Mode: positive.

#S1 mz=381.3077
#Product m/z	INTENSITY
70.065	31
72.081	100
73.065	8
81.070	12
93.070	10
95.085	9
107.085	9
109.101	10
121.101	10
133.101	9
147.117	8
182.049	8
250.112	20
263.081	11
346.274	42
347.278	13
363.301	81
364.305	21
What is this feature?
Ion C22H41N2O3+, likely [M+H]+ of C22H40N2O3; structure open. Estimated probability 0.87. Retention 3.7 min.
Candidates for C22H40N2O3 [M+H]+, with the chance of each: CCCCCC(O)C=CC1CCC(=O)C1CCCCC(=O)NCCCCN (in silico) 10%; not listed 90%
Peak assignments: 363.301 C22H39N2O2+; 346.274 C22H36NO2+; 147.117 C11H15+; 133.101 C10H13+; 121.101 C9H13+; 109.101 C8H13+; 107.085 C8H11+; 95.085 C7H11+; 93.070 C7H9+; 81.070 C6H9+; 73.065 C4H9O+; 72.081 C4H10N+; 70.065 C4H8N+

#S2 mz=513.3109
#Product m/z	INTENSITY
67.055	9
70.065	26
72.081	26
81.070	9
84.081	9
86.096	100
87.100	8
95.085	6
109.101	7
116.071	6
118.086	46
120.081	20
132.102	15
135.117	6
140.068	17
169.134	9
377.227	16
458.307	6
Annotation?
By mass alone: 169.134 C9H17N2O+, 135.117 C10H15+, 118.086 C5H12NO2+, 116.071 C5H10NO2+, 109.101 C8H13+, 95.085 C7H11+, 86.096 C5H12N+, 84.081 C5H10N+, 81.070 C6H9+, 72.081 C4H10N+, 70.065 C4H8N+, 67.055 C5H7+. Commonly read as 86.096 (leucine or isoleucine immonium), 70.065 (proline immonium), though other structures fit. Tentative formulas, best first: C33H41N2O3+ (91% of fragment height). Retention 3.7 min.

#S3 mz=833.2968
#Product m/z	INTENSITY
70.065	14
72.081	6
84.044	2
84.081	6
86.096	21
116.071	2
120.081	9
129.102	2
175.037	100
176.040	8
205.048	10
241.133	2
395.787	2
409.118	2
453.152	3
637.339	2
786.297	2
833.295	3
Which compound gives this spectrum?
By mass alone: 86.096 C5H12N+, 84.081 C5H10N+, 72.081 C4H10N+, 70.065 C4H8N+. Commonly read as 86.096 (leucine or isoleucine immonium), though other structures fit. Retention 3.6 min.

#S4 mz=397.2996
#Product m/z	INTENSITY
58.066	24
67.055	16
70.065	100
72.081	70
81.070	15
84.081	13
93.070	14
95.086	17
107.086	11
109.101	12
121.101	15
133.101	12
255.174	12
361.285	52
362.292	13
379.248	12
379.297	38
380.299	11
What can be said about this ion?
By mass alone: 133.101 C10H13+, 121.101 C9H13+, 109.101 C8H13+, 107.086 C8H11+, 95.086 C7H11+, 93.070 C7H9+, 84.081 C5H10N+, 81.070 C6H9+, 72.081 C4H10N+, 70.065 C4H8N+, 67.055 C5H7+, 58.066 C3H8N+. Commonly read as 70.065 (proline immonium), though other structures fit. Retention 3.6 min.

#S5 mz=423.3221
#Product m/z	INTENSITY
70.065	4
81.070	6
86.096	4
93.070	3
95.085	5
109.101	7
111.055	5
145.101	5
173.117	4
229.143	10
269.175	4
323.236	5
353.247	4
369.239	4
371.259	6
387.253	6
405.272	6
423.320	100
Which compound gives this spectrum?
By mass alone: 145.101 C11H13+, 111.055 C5H7N2O+, 109.101 C8H13+, 95.085 C7H11+, 93.070 C7H9+, 86.096 C5H12N+, 81.070 C6H9+, 70.065 C4H8N+. Commonly read as 86.096 (leucine or isoleucine immonium), 70.065 (proline immonium), though other structures fit. Retention 3.6 min.

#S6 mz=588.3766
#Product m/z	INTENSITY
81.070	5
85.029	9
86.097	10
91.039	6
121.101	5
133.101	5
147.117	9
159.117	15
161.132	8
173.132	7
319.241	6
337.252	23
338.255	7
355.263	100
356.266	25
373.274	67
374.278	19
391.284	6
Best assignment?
Ion C30H54NO10+, likely [M+NH4]+ of C30H50O10; structure open. Some main peaks are unassigned, so the spectrum may be mixed. Retention 3.6 min.

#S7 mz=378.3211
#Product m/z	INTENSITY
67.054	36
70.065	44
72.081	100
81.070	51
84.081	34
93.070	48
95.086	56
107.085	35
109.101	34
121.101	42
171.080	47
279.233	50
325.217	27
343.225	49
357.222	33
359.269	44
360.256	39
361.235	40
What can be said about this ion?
Tentative composition C20H44NO5+. A better scan would help confirm this. Estimated probability 0.76. Retention 3.8 min.
Peak assignments: 279.233 C18H31O2+; 121.101 C9H13+; 109.101 C8H13+; 107.085 C8H11+; 95.086 C7H11+; 93.070 C7H9+; 81.070 C6H9+; 67.054 C5H7+

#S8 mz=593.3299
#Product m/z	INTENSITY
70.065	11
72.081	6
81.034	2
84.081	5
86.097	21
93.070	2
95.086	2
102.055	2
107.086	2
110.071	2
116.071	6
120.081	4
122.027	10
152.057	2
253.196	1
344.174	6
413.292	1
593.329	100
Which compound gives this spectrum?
Tentative composition C33H45N4O6+. A better scan would help confirm this. Estimated probability 0.75. Retention 3.6 min.
Candidates for C33H44N4O6 [M+H]+, with the chance of each: CCC1=C(C)C(Cc2[nH]c(C=C3N=C(CC4NC(=O)C(C)C4CC)C(C)=C3CCC(=O)O)c(CCC(=O)O)c2C)NC1=O (in silico) 11%; not listed 89%
Peak assignments: 593.329 precursor; 344.174 C22H22N3O+; 253.196 C19H25+; 116.071 C5H10NO2+; 110.071 C5H8N3+; 107.086 C8H11+; 102.055 C4H8NO2+; 95.086 C7H11+; 93.070 C7H9+; 86.097 C5H12N+; 84.081 C5H10N+; 81.034 C5H5O+; 72.081 C4H10N+; 70.065 C4H8N+

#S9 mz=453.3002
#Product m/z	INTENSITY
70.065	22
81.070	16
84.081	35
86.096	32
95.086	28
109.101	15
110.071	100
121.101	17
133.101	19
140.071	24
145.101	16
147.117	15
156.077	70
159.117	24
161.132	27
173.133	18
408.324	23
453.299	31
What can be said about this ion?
By mass alone: 173.133 C13H17+, 161.132 C12H17+, 159.117 C12H15+, 147.117 C11H15+, 145.101 C11H13+, 133.101 C10H13+, 121.101 C9H13+, 109.101 C8H13+, 95.086 C7H11+, 86.096 C5H12N+, 84.081 C5H10N+, 81.070 C6H9+, 70.065 C4H8N+. Commonly read as 86.096 (leucine or isoleucine immonium), 84.081 (lysine or pipecolate immonium), 70.065 (proline immonium), though other structures fit. Retention 3.6 min.

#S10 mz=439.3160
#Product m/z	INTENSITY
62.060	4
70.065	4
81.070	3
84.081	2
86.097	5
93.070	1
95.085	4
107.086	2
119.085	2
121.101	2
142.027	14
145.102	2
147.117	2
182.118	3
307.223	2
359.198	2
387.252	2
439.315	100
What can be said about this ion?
Tentative composition C24H43N2O5+. Another ion of the same compound would help confirm this. Estimated probability 0.59. Retention 3.6 min.
Peak assignments: 439.315 precursor; 307.223 C14H31N2O5+; 182.118 C10H16NO2+; 147.117 C11H15+; 145.102 C11H13+; 142.027 C6H6O4+•; 121.101 C9H13+; 119.085 C9H11+; 107.086 C8H11+; 95.085 C7H11+; 93.070 C7H9+; 86.097 C5H12N+; 84.081 C5H10N+; 81.070 C6H9+; 70.065 C4H8N+; 62.060 C2H8NO+

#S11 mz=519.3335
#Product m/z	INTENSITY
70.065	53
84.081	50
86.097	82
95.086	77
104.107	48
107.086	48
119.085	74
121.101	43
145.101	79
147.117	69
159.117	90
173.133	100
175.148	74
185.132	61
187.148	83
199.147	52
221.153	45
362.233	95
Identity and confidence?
By mass alone: 173.133 C13H17+, 159.117 C12H15+, 147.117 C11H15+, 145.101 C11H13+, 121.101 C9H13+, 119.085 C9H11+, 107.086 C8H11+, 104.107 C5H14NO+, 95.086 C7H11+, 86.097 C5H12N+, 84.081 C5H10N+, 70.065 C4H8N+. Commonly read as 104.107 (choline), 86.097 (leucine or isoleucine immonium), 84.081 (lysine or pipecolate immonium), though other structures fit. Retention 3.7 min.

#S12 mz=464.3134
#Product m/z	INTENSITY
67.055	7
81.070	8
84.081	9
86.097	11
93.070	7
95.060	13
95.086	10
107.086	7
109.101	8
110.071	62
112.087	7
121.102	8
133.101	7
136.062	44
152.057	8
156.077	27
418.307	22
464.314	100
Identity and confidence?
Ion formula C25H42N3O5+; adduct and structure open. Likely class: Carboxylic acids and derivatives. A better scan would help confirm this. Estimated probability 0.91. Retention 3.7 min.
Peak assignments: 464.314 precursor; 418.307 C24H40N3O3+; 156.077 C6H10N3O2+; 152.057 C7H8N2O2+•; 133.101 C10H13+; 121.102 C9H13+; 112.087 C5H10N3+; 110.071 C5H8N3+; 109.101 C8H13+; 107.086 C8H11+; 95.086 C7H11+; 95.060 C5H7N2+; 93.070 C7H9+; 86.097 C5H12N+; 84.081 C5H10N+; 81.070 C6H9+; 67.055 C5H7+

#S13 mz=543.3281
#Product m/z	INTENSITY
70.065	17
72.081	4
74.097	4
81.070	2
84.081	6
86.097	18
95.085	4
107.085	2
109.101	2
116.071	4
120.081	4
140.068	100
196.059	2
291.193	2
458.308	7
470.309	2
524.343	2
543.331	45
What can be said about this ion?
By mass alone: 86.097 C5H12N+, 84.081 C5H10N+, 70.065 C4H8N+. Commonly read as 86.097 (leucine or isoleucine immonium), 70.065 (proline immonium), though other structures fit. Retention 3.7 min.

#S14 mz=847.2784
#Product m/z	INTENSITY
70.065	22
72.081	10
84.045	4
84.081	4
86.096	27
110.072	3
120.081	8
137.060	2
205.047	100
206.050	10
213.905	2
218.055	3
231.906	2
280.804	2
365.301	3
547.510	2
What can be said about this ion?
By mass alone: 86.096 C5H12N+, 72.081 C4H10N+, 70.065 C4H8N+. Commonly read as 86.096 (leucine or isoleucine immonium), 70.065 (proline immonium), though other structures fit. Retention 3.6 min.

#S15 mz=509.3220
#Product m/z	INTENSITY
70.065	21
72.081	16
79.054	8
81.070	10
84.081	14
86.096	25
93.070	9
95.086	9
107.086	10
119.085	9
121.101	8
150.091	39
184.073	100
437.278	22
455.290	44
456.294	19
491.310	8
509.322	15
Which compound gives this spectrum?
Losses from the precursor: 3 H2O to 455.290. Tentative formulas, best first: C27H45N2O7+ (100% of fragment height). Top candidate: [M+H]+ of C27H44N2O7. Assuming C27H45N2O7+: assigned ions: 491.310 C27H43N2O6+, 455.290 C27H39N2O4+, 437.278 C27H37N2O3+, 150.091 C9H12NO+, 121.101 C9H13+, 119.085 C9H11+, 107.086 C8H11+, 95.086 C7H11+, 93.070 C7H9+, 86.096 C5H12N+, 84.081 C5H10N+, 81.070 C6H9+, 79.054 C6H7+, 72.081 C4H10N+, 70.065 C4H8N+. Retention 3.6 min.

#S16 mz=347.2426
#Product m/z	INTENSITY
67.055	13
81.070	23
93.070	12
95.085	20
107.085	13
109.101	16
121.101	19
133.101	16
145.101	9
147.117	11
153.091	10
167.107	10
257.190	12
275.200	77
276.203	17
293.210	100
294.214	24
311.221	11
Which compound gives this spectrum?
Ion C18H35O6+, likely [M+H]+ of C18H34O6; structure open. Estimated probability 1.00. Retention 3.7 min.
Candidates for C18H34O6 [M+H]+, with the chance of each: Phloionic acid, O=C(O)CCCCCCCC(O)C(O)CCCCCCCC(=O)O 30%; not listed 70%
Peak assignments: 311.221 C18H31O4+; 293.210 C18H29O3+; 275.200 C18H27O2+; 257.190 C18H25O+; 167.107 C10H15O2+; 153.091 C9H13O2+; 147.117 C11H15+; 145.101 C11H13+; 133.101 C10H13+; 121.101 C9H13+; 109.101 C8H13+; 107.085 C8H11+; 95.085 C7H11+; 93.070 C7H9+; 81.070 C6H9+

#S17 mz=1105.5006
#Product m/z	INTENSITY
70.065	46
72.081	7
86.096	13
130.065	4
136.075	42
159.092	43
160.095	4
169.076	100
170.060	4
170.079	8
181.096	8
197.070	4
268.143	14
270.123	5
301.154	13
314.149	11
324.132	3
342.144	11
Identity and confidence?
Tentative composition C55H69N12O13+. A better scan would help confirm this. Estimated probability 0.70. Retention 3.7 min.
Peak assignments: 301.154 C17H21N2O3+; 270.123 C15H16N3O2+; 181.096 C9H13N2O2+; 169.076 C11H9N2+; 159.092 C10H11N2+; 136.075 C8H10NO+; 130.065 C9H8N+; 86.096 C5H12N+; 72.081 C4H10N+; 70.065 C4H8N+

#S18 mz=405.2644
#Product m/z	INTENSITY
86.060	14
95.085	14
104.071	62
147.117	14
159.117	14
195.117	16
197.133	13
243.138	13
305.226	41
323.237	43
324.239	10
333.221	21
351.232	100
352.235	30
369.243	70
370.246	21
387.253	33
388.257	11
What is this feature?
Ion C24H37O5+, likely [M+H]+ of C24H36O5; structure open. Estimated probability 0.97. Retention 3.8 min.
Candidates for C24H36O5 [M+H]+, with the chance of each: 3alpha,11-Dihydroxy-12-oxo-5beta-chol-9(11)-en-24-oic Acid, CC(CCC(=O)O)C1CCC2C3CCC4CC(O)CCC4(C)C3=C(O)C(=O)C12C 18%; 7beta-hydroxy-3,12-dioxo-5beta-cholan-24-oate, CC(CCC(=O)O)C1CCC2C3C(O)CC4CC(=O)CCC4(C)C3CC(=O)C12C 12%; not listed 70%
Peak assignments: 387.253 C24H35O4+; 369.243 C24H33O3+; 351.232 C24H31O2+; 333.221 C24H29O+; 323.237 C23H31O+; 305.226 C23H29+; 243.138 C16H19O2+; 197.133 C15H17+; 195.117 C15H15+; 159.117 C12H15+; 147.117 C11H15+; 95.085 C7H11+

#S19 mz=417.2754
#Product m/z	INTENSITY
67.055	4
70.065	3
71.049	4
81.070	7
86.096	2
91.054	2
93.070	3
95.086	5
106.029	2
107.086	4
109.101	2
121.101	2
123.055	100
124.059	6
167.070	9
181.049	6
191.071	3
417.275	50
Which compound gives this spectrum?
By mass alone: 95.086 C7H11+, 81.070 C6H9+. Tentative formulas, best first: C24H37N2O4+ (95% of fragment height). Retention 3.6 min.

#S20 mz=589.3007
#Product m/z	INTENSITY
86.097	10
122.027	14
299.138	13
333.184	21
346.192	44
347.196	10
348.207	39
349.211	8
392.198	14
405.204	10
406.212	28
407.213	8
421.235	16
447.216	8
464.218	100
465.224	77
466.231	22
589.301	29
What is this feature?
Ion C33H41N4O6+, likely [M+H]+ of C33H40N4O6; structure open. Likely class: Tetrapyrroles and derivatives. Estimated probability 0.82. Retention 3.7 min.
Candidates for C33H40N4O6 [M+H]+, with the chance of each: CC=C1C(=CC2=NC(=Cc3[nH]c(CC4NC(=O)C(CC)=C4C)c(C)c3CCC(=O)O)C(CCC(=O)O)=C2C)NC(=O)C1C (in silico) 10%; not listed 90%
Peak assignments: 589.301 precursor; 466.231 C26H32N3O5+; 465.224 C28H33O6+; 464.218 C26H30N3O5+; 447.216 C28H31O5+; 406.212 C24H28N3O3+; 405.204 C26H29O4+; 392.198 C23H26N3O3+; 348.207 C22H26N3O+; 346.192 C22H24N3O+; 333.184 C23H25O2+; 299.138 C17H19N2O3+; 86.097 C5H12N+

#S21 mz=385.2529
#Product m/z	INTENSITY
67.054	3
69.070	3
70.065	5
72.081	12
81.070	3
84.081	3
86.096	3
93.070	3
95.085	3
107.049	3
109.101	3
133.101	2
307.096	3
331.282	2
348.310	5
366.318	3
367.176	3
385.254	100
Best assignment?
By mass alone: 133.101 C10H13+, 109.101 C8H13+, 95.085 C7H11+, 93.070 C7H9+, 86.096 C5H12N+, 84.081 C5H10N+, 81.070 C6H9+, 72.081 C4H10N+, 70.065 C4H8N+, 69.070 C5H9+, 67.054 C5H7+. Commonly read as 86.096 (leucine or isoleucine immonium), 84.081 (lysine or pipecolate immonium), 70.065 (proline immonium), though other structures fit. Retention 3.7 min.

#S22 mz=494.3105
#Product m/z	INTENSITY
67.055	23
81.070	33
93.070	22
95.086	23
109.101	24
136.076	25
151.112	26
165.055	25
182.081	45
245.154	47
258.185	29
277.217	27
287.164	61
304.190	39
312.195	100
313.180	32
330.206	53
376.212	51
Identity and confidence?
Ion C27H44NO7+, likely [M+H]+ of C27H43NO7; structure open. Estimated probability 0.71. Retention 3.6 min.
Peak assignments: 376.212 C21H30NO5+; 330.206 C20H28NO3+; 304.190 C18H26NO3+; 287.164 C18H23O3+; 277.217 C18H29O2+; 258.185 C17H24NO+; 245.154 C16H21O2+; 182.081 C9H12NO3+; 165.055 C9H9O3+; 151.112 C10H15O+; 136.076 C8H10NO+; 109.101 C8H13+; 95.086 C7H11+; 93.070 C7H9+; 81.070 C6H9+; 67.055 C5H7+

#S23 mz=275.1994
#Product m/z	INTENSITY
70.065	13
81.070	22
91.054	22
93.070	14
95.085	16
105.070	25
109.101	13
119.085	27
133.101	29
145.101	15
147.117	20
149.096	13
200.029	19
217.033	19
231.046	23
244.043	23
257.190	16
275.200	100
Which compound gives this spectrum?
Losses from the precursor: H2O to 257.190. By mass alone: 147.117 C11H15+, 145.101 C11H13+, 133.101 C10H13+, 119.085 C9H11+, 109.101 C8H13+, 105.070 C8H9+, 95.085 C7H11+, 93.070 C7H9+, 91.054 C7H7+, 81.070 C6H9+, 70.065 C4H8N+. Commonly read as 91.054 (benzyl or tropylium), 70.065 (proline immonium), though other structures fit. Retention 3.7 min.

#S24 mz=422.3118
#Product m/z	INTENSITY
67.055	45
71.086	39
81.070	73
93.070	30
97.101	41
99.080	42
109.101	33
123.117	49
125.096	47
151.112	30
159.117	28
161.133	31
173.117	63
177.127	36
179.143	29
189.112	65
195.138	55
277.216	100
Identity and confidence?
Probably MG 18:1;O3, C21H40O7, as [M+NH4]+. Estimated probability 0.84. Retention 3.7 min.
Peak assignments: 277.216 C18H29O2+; 195.138 C12H19O2+; 189.112 C9H17O4+; 179.143 C12H19O+; 177.127 C12H17O+; 173.117 C9H17O3+; 161.133 C12H17+; 159.117 C12H15+; 151.112 C10H15O+; 125.096 C8H13O+; 123.117 C9H15+; 109.101 C8H13+; 99.080 C6H11O+; 97.101 C7H13+; 93.070 C7H9+; 81.070 C6H9+; 71.086 C5H11+; 67.055 C5H7+

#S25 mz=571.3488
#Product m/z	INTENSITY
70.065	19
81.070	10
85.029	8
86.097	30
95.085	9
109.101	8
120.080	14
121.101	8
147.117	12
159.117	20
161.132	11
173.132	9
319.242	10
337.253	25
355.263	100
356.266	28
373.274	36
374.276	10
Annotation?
By mass alone: 173.132 C13H17+, 161.132 C12H17+, 159.117 C12H15+, 147.117 C11H15+, 121.101 C9H13+, 109.101 C8H13+, 95.085 C7H11+, 86.097 C5H12N+, 85.029 C4H5O2+, 81.070 C6H9+, 70.065 C4H8N+. Commonly read as 86.097 (leucine or isoleucine immonium), 70.065 (proline immonium), though other structures fit. Retention 3.7 min.

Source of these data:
Species: Mus musculus
Acquired on: Q Exactive
Material: feces
Strain: C57BL/6N
Method: C18 UHPLC, Q Exactive, positive mode
Project: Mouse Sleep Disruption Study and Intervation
